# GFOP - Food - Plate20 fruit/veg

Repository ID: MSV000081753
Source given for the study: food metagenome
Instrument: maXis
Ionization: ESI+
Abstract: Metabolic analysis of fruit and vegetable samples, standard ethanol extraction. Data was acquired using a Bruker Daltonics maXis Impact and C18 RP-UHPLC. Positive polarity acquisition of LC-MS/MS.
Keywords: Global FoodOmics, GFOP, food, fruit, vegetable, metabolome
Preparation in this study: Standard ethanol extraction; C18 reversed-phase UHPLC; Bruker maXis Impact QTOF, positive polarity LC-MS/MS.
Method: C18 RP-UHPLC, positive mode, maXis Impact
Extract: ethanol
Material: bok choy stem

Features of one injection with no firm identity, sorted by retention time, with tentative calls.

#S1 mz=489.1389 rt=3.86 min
124.0507 77
137.0590 1000 <C8H9O2+>
138.0604 95
147.0424 178
149.0623 109
150.0661 107
161.0572 63
162.0664 123 <C10H10O2+•>
179.0699 92 <C10H11O3+>
189.0598 111
201.0539 646 <C12H9O3+>
202.0552 78
203.0720 98
219.0622 63
233.0578 85 <C16H9O2+>
265.0849 199 <C17H13O3+>
277.0830 137
293.0800 152 <C18H13O4+>
294.0803 70
297.1093 70
305.0839 123
307.0972 131 <C19H15O4+>
309.1114 63 <C19H17O4+>
322.0826 86
323.0899 135 <C19H15O5+>
325.1078 316 <C19H17O5+>
337.1088 83 <C20H17O5+>
355.1162 84 <C20H19O6+>
Assignment: Tentative composition C24H25O11+. A better scan would help confirm this. (p = 0.73)

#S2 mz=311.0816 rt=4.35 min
92.0501 130 <C6H6N+ (*c1ccc(N)cc1)>
93.0557 15
108.0443 260 <C6H6NO+>
109.0458 19
110.0619 12
125.0590 15
127.0498 26
141.0539 50 <C7H9O3+>
154.0618 99 <C6H8N3O2+ (*Nc1cc(OC)nc(OC)n1)>
155.0683 80
156.0110 374 <C6H6NO2S+ (*S(=O)(=O)c1ccc(N)cc1)>
156.0762 1000 <C6H10N3O2+ (*Nc1cc(OC)nc(OC)n1)>
157.0100 24
157.0774 57
173.0574 61
218.0217 69 <C6H8N3O4S+ (*S(=O)(=O)Nc1cc(OC)nc(OC)n1)>
230.0795 48
245.1019 113 <C12H13N4O2+ (loss of H2O2S)>
246.1059 13
311.0804 194 <C12H15N4O4S+ (precursor)>
Assignment: Likely Sulfadimethoxine, COc1cc(NS(=O)(=O)c2ccc(N)cc2)nc(OC)n1 (C12H14N4O4S, [M+H]+). Class: Benzene and substituted derivatives. (p = 0.79).
Possible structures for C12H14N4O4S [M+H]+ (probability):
Sulfadimethoxine, COc1cc(NS(=O)(=O)c2ccc(N)cc2)nc(OC)n1 79%
sulphamoprine, COc1cc(OC)nc(NS(=O)(=O)c2ccc(N)cc2)n1 9%
Sulfadoxine, COc1ncnc(NS(=O)(=O)c2ccc(N)cc2)c1OC 5%
not listed 7%

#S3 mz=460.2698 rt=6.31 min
107.0855 163 <C8H11+>
119.0854 1000 <C9H11+>
120.0900 114
129.0556 63 <C6H9O3+>
135.0799 622 <C9H11O+>
136.0785 46
281.1404 72
415.2088 46 <C24H31O6+ (loss of C2H7N)>
Assignment: Tentative composition C26H38NO6+. A better scan would help confirm this. (p = 0.75)
